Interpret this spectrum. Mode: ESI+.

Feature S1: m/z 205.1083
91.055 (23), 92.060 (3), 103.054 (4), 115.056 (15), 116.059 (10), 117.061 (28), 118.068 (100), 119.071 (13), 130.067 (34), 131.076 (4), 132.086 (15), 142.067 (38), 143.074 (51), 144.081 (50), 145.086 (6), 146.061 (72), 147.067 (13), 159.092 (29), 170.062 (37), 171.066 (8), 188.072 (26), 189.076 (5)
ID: Likely calcium adduct ion: CaC6H19N3O2+. This scan alone may not settle the call. Confidence 0.59. Eluted at 1.8 min.

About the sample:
Species: Pseudomonas aeruginosa
Instrument: microTOF LC
Study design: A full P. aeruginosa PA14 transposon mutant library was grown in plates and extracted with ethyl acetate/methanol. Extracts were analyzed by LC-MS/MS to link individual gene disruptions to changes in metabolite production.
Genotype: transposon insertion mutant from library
Extract: ethyl acetate/methanol
Strain: PA14
Study: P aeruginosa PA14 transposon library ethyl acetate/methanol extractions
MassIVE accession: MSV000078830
